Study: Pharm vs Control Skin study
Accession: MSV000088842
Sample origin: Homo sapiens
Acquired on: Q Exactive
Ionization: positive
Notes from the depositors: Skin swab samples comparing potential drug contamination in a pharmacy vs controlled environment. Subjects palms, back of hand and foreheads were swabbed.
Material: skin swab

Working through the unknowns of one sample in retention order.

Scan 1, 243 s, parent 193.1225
193.122 = 1361 "C12H17O2+ (precursor)"
175.148 = 1212
175.112 = 649 "C12H15O+"
161.060 = 10000
147.117 = 1466 "C11H15+"
135.117 = 1575 "C10H15+"
135.081 = 816 "C9H11O+"
133.101 = 1929 "C10H13+"
133.065 = 6421 "C9H9O+"
119.086 = 1439 "C9H11+"
115.054 = 781 "C9H7+"
107.086 = 1077 "C8H11+"
105.070 = 5190 "C8H9+"
99.044 = 651 "C5H7O2+"
95.086 = 803 "C7H11+"
93.070 = 1388 "C7H9+"
91.054 = 833 "C7H7+"
79.055 = 596 "C6H7+"
-> Composition C12H17O2+; not identified further. Confidence 0.99.

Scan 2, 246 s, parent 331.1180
331.118 = 10000 "C18H19O6+ (precursor)"
299.093 = 695
276.835 = 512
271.095 = 581
256.073 = 846 "C15H12O4+•"
220.276 = 496
211.076 = 1367 "C14H11O2+"
189.969 = 456
183.082 = 683
137.060 = 1653 "C8H9O2+"
133.101 = 702 "C10H13+"
113.096 = 771 "C7H13O+"
109.101 = 550 "C8H13+"
95.086 = 535 "C7H11+"
93.070 = 517 "C7H9+"
91.891 = 640
85.040 = 1210
81.070 = 592 "C6H9+"
-> Best ion formula, uncertain: C18H19O6+. A better scan would help confirm this. Confidence 0.83.

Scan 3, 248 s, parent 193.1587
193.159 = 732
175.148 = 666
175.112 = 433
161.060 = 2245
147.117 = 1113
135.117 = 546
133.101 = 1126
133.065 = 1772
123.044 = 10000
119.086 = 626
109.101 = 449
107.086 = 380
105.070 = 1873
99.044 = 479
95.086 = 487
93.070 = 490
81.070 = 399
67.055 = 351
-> Composition C13H21O+; not identified further. A better scan would help confirm this. Much of the strong signal is not assigned to this ion.

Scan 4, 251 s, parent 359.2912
240.233 = 3083 "C15H30NO+"
226.217 = 10000 "C14H28NO+"
172.831 = 203
149.060 = 281
134.081 = 293
123.080 = 263
116.071 = 237
115.087 = 1956 "C5H11N2O+"
111.081 = 222
91.893 = 223
55.055 = 166
-> Ion C19H39N2O4+, likely [M+H]+ of C19H38N2O4; structure open. Confidence 0.79.

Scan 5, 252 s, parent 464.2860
429.249 = 7222 "C22H37O8+"
411.239 = 3289 "C22H35O7+"
312.992 = 1259
259.154 = 5317 "C13H23O5+"
245.138 = 5181 "C12H21O5+"
241.143 = 10000 "C13H21O4+"
227.128 = 8838 "C12H19O4+"
203.128 = 3997 "C10H19O4+"
189.112 = 3806 "C9H17O4+"
171.102 = 1820 "C9H15O3+"
139.112 = 4775 "C9H15O+"
125.096 = 4937 "C8H13O+"
121.101 = 2734 "C9H13+"
107.086 = 1820 "C8H11+"
97.101 = 4243 "C7H13+"
93.070 = 1521 "C7H9+"
81.070 = 1207 "C6H9+"
67.055 = 1272 "C5H7+"
-> Best ion formula, uncertain: C22H42NO9+.

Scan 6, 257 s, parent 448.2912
413.255 = 4846 "C22H37O7+"
245.139 = 9243 "C12H21O5+"
243.160 = 7085 "C13H23O4+"
227.128 = 10000 "C12H19O4+"
189.112 = 3760 "C9H17O4+"
187.133 = 4565 "C10H19O3+"
171.102 = 1830 "C9H15O3+"
151.112 = 983 "C10H15O+"
133.101 = 2263 "C10H13+"
125.096 = 5532 "C8H13O+"
123.117 = 4944 "C9H15+"
107.086 = 1093 "C8H11+"
97.101 = 3088 "C7H13+"
83.086 = 1028 "C6H11+"
83.049 = 2759 "C5H7O+"
81.070 = 1802 "C6H9+"
67.055 = 1154 "C5H7+"
55.055 = 1265 "C4H7+"
-> Best ion formula, uncertain: C22H42NO8+.

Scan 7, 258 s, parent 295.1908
295.191 = 1357 "C17H27O4+ (precursor)"
277.212 = 1549
277.180 = 1396 "C17H25O3+"
211.076 = 5127
209.118 = 10000 "C12H17O3+"
191.107 = 2262 "C12H15O2+"
163.112 = 1909 "C11H15O+"
135.117 = 1353 "C10H15+"
127.112 = 2739 "C8H15O+"
125.096 = 2561 "C8H13O+"
125.060 = 3015 "C7H9O2+"
121.101 = 2220 "C9H13+"
107.086 = 1865 "C8H11+"
99.044 = 1738 "C5H7O2+"
95.086 = 1528 "C7H11+"
93.070 = 1506 "C7H9+"
81.070 = 1652 "C6H9+"
71.050 = 1227 "C4H7O+"
-> Ion C17H27O4+, likely [M+H]+ of C17H26O4; structure open. Confidence 0.86.

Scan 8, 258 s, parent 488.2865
453.247 = 1685
283.155 = 2052 "C15H23O5+"
245.139 = 6201 "C12H21O5+"
227.128 = 10000 "C12H19O4+"
189.112 = 2310 "C9H17O4+"
181.123 = 690 "C11H17O2+"
171.102 = 1139 "C9H15O3+"
163.112 = 3093 "C11H15O+"
145.102 = 679 "C11H13+"
135.117 = 1621 "C10H15+"
125.096 = 2847 "C8H13O+"
107.086 = 994 "C8H11+"
97.101 = 1398 "C7H13+"
95.086 = 1052 "C7H11+"
93.070 = 457 "C7H9+"
83.086 = 482 "C6H11+"
67.055 = 455 "C5H7+"
55.055 = 579 "C4H7+"
-> Best ion formula, uncertain: C24H42NO9+. Another ion of the same compound would help confirm this. Confidence 0.66.

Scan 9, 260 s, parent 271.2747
271.275 = 3489 "C16H35N2O+ (precursor)"
254.248 = 1406 "C16H32NO+"
240.233 = 10000 "C15H30NO+"
183.175 = 178
109.101 = 158
95.086 = 183
72.081 = 292
71.086 = 113
57.070 = 133
-> Ion C16H35N2O+, likely [M+H]+ of C16H34N2O; structure open. Confidence 0.98.
Candidates for C16H34N2O [M+H]+, with the chance of each: N-[3-(methylamino)propyl]dodecanamide, CCCCCCCCCCCC(=O)NCCCNC, p=30% | N-(3-aminopropyl)-N-methyldodecanamide, CCCCCCCCCCCC(=O)N(C)CCCN, p=7% | not listed, p=63%

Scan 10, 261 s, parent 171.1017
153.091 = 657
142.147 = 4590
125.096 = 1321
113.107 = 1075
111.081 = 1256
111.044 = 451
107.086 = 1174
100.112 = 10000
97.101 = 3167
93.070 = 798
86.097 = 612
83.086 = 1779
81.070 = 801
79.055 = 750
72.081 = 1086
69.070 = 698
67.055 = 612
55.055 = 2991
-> Ion C9H15O3+, likely [M+H]+ of C9H14O3; structure open. Much of the strong signal is not assigned to this ion.

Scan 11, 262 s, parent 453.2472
453.244 = 2216 "C24H37O8+ (precursor)"
227.128 = 10000 "C12H19O4+"
189.113 = 1407 "C9H17O4+"
181.122 = 1132 "C11H17O2+"
171.102 = 791 "C9H15O3+"
163.112 = 5103 "C11H15O+"
145.102 = 1099 "C11H13+"
135.117 = 3779 "C10H15+"
125.096 = 2925 "C8H13O+"
121.101 = 1060 "C9H13+"
107.086 = 1714 "C8H11+"
97.101 = 2632 "C7H13+"
95.086 = 1539 "C7H11+"
93.070 = 1125 "C7H9+"
83.086 = 1320 "C6H11+"
79.055 = 807 "C6H7+"
67.055 = 872 "C5H7+"
55.055 = 718 "C4H7+"
-> Best ion formula, uncertain: C24H37O8+. Another ion of the same compound would help confirm this. Confidence 0.80.

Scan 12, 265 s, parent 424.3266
310.910 = 394
157.122 = 4211 "C9H17O2+"
117.091 = 690 "C6H13O2+"
115.076 = 1686 "C6H11O2+"
101.096 = 431 "C6H13O+"
99.080 = 2346 "C6H11O+"
91.891 = 680
83.979 = 356
81.070 = 533 "C6H9+"
78.028 = 395
59.050 = 2461 "C3H7O+"
57.034 = 10000 "C3H5O+"
-> Tentatively C=CCOCC(C)OCC(C)OCC(C)OCC(C)OCC(C)OCC(C)O (C21H42O7, [M+NH4]+). Likely class: Organooxygen compounds. Confidence 0.61.
Candidates for C21H42O7 [M+NH4]+, with the chance of each: C=CCOCC(C)OCC(C)OCC(C)OCC(C)OCC(C)OCC(C)O, p=61% | C=CCOC(C)COC(C)COC(C)COC(C)COC(C)COC(C)CO (in silico), p=3% | not listed, p=36%

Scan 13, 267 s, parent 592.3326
415.233 = 768 "C21H35O8+"
401.217 = 1101 "C20H33O8+"
387.202 = 2303 "C19H31O8+"
383.205 = 1185
369.192 = 1053 "C19H29O7+"
245.139 = 1387 "C12H21O5+"
227.128 = 10000 "C12H19O4+"
213.112 = 3828 "C11H17O4+"
199.097 = 1788 "C10H15O4+"
189.112 = 2754 "C9H17O4+"
175.097 = 1406 "C8H15O4+"
171.102 = 1217 "C9H15O3+"
157.087 = 990 "C8H13O3+"
143.071 = 1509 "C7H11O3+"
139.075 = 740 "C8H11O2+"
125.096 = 3481 "C8H13O+"
97.101 = 2568 "C7H13+"
83.086 = 2314 "C6H11+"
-> Best ion formula, uncertain: C28H50NO12+.

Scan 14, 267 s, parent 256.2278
256.228 = 1971 "C15H30NO2+ (precursor)"
200.201 = 949 "C12H26NO+"
183.174 = 745 "C12H23O+"
146.935 = 247
137.096 = 349
109.101 = 1370 "C8H13+"
103.123 = 231
97.102 = 287
95.086 = 1876 "C7H11+"
91.004 = 302
85.101 = 885 "C6H13+"
83.086 = 262
81.070 = 455 "C6H9+"
74.060 = 10000 "C3H8NO+"
71.086 = 1029 "C5H11+"
67.055 = 300
57.070 = 1821 "C4H9+"
-> Ion C15H30NO2+, likely [M+H]+ of C15H29NO2; structure open. Confidence 0.71.

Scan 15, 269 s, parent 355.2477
355.249 = 1741 "C20H35O5+ (precursor)"
281.212 = 10000 "C17H29O3+"
263.201 = 8784 "C17H27O2+"
165.128 = 1025 "C11H17O+"
155.107 = 1156 "C9H15O2+"
151.112 = 3555 "C10H15O+"
137.096 = 1509 "C9H13O+"
109.102 = 1934 "C8H13+"
107.086 = 1110 "C8H11+"
99.080 = 1677 "C6H11O+"
97.102 = 1019 "C7H13+"
95.085 = 3064 "C7H11+"
95.049 = 1589 "C6H7O+"
93.070 = 1606 "C7H9+"
81.070 = 1486 "C6H9+"
71.086 = 2371 "C5H11+"
67.055 = 1489 "C5H7+"
55.055 = 1440 "C4H7+"
-> Ion C20H35O5+, likely [M+H]+ of C20H34O5; structure open. Confidence 0.77.

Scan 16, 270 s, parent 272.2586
272.259 = 10000 "C16H34NO2+ (precursor)"
241.236 = 238
104.071 = 2260 "C4H10NO2+"
85.101 = 174 "C6H13+"
71.086 = 354 "C5H11+"
68.063 = 65
58.066 = 1580 "C3H8N+"
57.070 = 635 "C4H9+"
-> [M+H]+ of C16H33NO2; probably 2-(Dodecyldimethylammonio)acetate, CCCCCCCCCCCC[N+](C)(C)CC(=O)[O-] or a near isomer. Likely class: Carboxylic acids and derivatives. Confidence 0.82.
Candidates for C16H33NO2 [M+H]+, with the chance of each: 2-(Dodecyldimethylammonio)acetate, CCCCCCCCCCCC[N+](C)(C)CC(=O)[O-], p=82% | not listed, p=18%

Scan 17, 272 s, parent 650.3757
576.979 = 703
472.810 = 663
445.246 = 1536
427.235 = 1383
415.237 = 1440
399.238 = 1305 "C21H35O7+"
245.139 = 871 "C12H21O5+"
227.128 = 10000 "C12H19O4+"
189.112 = 3682 "C9H17O4+"
173.118 = 1052 "C9H17O3+"
171.102 = 1490 "C9H15O3+"
125.096 = 5522 "C8H13O+"
109.101 = 1461 "C8H13+"
107.086 = 971 "C8H11+"
97.101 = 3118 "C7H13+"
93.070 = 636 "C7H9+"
89.066 = 649
67.055 = 1179 "C5H7+"
-> Best ion formula, uncertain: C31H56NO13+.

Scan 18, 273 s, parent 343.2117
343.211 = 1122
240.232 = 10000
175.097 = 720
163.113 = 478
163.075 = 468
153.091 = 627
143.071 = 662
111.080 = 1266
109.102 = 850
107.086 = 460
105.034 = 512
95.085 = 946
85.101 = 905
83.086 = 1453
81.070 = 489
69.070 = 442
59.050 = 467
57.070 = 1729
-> Composition C18H31O6+; not identified further. A better scan would help confirm this. Much of the strong signal is not assigned to this ion.

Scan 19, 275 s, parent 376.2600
376.260 = 10000 "C21H34N3O3+ (precursor)"
358.250 = 128 "C21H32N3O2+"
302.187 = 1394 "C17H24N3O2+"
293.186 = 745 "C16H25N2O3+"
292.202 = 481 "C16H26N3O2+"
275.176 = 212 "C16H23N2O2+"
219.112 = 56 "C12H15N2O2+"
218.129 = 150 "C12H16N3O+"
210.112 = 107 "C11H16NO3+"
209.129 = 500 "C11H17N2O2+"
126.055 = 131 "C6H8NO2+"
125.096 = 54
91.892 = 51
57.070 = 1036 "C4H9+"
-> Likely CC(C)(C)C(=O)Nc1cc(NC(=O)C(C)(C)C)cc(NC(=O)C(C)(C)C)c1 (C21H33N3O3, [M+H]+). Likely class: Benzene and substituted derivatives. Confidence 0.74.
Candidates for C21H33N3O3 [M+H]+, with the chance of each: CC(C)(C)C(=O)Nc1cc(NC(=O)C(C)(C)C)cc(NC(=O)C(C)(C)C)c1, p=74% | not listed, p=26%

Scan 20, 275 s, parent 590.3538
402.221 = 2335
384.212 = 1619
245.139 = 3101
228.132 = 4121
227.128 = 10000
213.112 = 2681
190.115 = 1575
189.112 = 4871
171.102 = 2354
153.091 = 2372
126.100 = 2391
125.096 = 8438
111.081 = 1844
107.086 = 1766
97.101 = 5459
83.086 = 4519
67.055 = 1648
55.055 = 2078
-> Low-mass fragments fit 171.102 C9H15O3+, 153.091 C9H13O2+, 125.096 C8H13O+, 111.081 C7H11O+, 107.086 C8H11+, 97.101 C7H13+, 83.086 C6H11+. Formula: undetermined. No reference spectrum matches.

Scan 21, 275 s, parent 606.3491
415.233 = 1718 "C21H35O8+"
401.218 = 3442 "C20H33O8+"
397.223 = 1212 "C21H33O7+"
383.207 = 2406 "C20H31O7+"
245.139 = 1016 "C12H21O5+"
227.128 = 10000 "C12H19O4+"
213.112 = 4346 "C11H17O4+"
189.112 = 3633 "C9H17O4+"
175.097 = 1755 "C8H15O4+"
171.102 = 1562 "C9H15O3+"
157.086 = 1272 "C8H13O3+"
153.091 = 1360 "C9H13O2+"
125.096 = 5635 "C8H13O+"
111.081 = 1497 "C7H11O+"
107.086 = 872 "C8H11+"
97.101 = 3489 "C7H13+"
83.086 = 2849 "C6H11+"
55.055 = 1088 "C4H7+"
-> Best ion formula, uncertain: C29H52NO12+.

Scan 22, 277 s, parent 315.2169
315.217 = 1603 "C17H31O5+ (precursor)"
279.233 = 1086
254.248 = 10000
226.217 = 846
149.060 = 723 "C9H9O2+"
125.096 = 2451 "C8H13O+"
115.087 = 1613
109.101 = 519 "C8H13+"
107.086 = 892 "C8H11+"
99.081 = 4316 "C6H11O+"
97.101 = 2140 "C7H13+"
95.086 = 745 "C7H11+"
83.086 = 656 "C6H11+"
81.070 = 1276 "C6H9+"
79.055 = 510 "C6H7+"
71.086 = 4036 "C5H11+"
67.055 = 759 "C5H7+"
55.055 = 1072 "C4H7+"
-> Composition C17H31O5+; not identified further. Another ion of the same compound would help confirm this. Confidence 0.94.

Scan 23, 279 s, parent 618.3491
413.218 = 3613 "C21H33O8+"
397.223 = 2358 "C21H33O7+"
245.139 = 704 "C12H21O5+"
243.123 = 649 "C12H19O5+"
227.128 = 10000 "C12H19O4+"
189.113 = 3062 "C9H17O4+"
187.097 = 826 "C9H15O4+"
171.102 = 1478 "C9H15O3+"
153.091 = 1613 "C9H13O2+"
151.075 = 806 "C9H11O2+"
141.091 = 1135 "C8H13O2+"
125.096 = 4136 "C8H13O+"
123.081 = 4053 "C8H11O+"
97.101 = 2349 "C7H13+"
95.086 = 1066 "C7H11+"
83.086 = 762 "C6H11+"
81.070 = 1395 "C6H9+"
79.054 = 944 "C6H7+"
-> Best ion formula, uncertain: C30H52NO12+. Another ion of the same compound would help confirm this. Confidence 0.85.

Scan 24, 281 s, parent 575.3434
415.233 = 1382 "C21H35O8+"
387.238 = 3079 "C20H35O7+"
369.229 = 3928
245.138 = 1566 "C12H21O5+"
227.128 = 10000 "C12H19O4+"
189.112 = 7119 "C9H17O4+"
171.102 = 1935 "C9H15O3+"
153.092 = 1309 "C9H13O2+"
143.107 = 1031 "C8H15O2+"
139.112 = 1013 "C9H15O+"
125.096 = 9736 "C8H13O+"
107.086 = 2900 "C8H11+"
97.101 = 7856 "C7H13+"
83.086 = 3071 "C6H11+"
81.070 = 1825 "C6H9+"
79.055 = 1910 "C6H7+"
67.055 = 1228 "C5H7+"
55.055 = 2817 "C4H7+"
-> Best ion formula, uncertain: C29H51O11+.

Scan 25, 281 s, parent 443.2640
443.264 = 1816 "C23H39O8+ (precursor)"
312.978 = 2253
286.787 = 798
227.128 = 2617 "C12H19O4+"
217.144 = 2308 "C11H21O4+"
189.112 = 2482 "C9H17O4+"
171.102 = 979 "C9H15O3+"
153.091 = 2039 "C9H13O2+"
135.080 = 1835 "C9H11O+"
125.096 = 10000 "C8H13O+"
109.101 = 1041 "C8H13+"
107.086 = 3970 "C8H11+"
97.101 = 7432 "C7H13+"
83.086 = 2351 "C6H11+"
81.070 = 1453 "C6H9+"
79.054 = 851 "C6H7+"
67.055 = 1131 "C5H7+"
55.055 = 2085 "C4H7+"
-> Best ion formula, uncertain: C23H39O8+. Confidence 0.78.
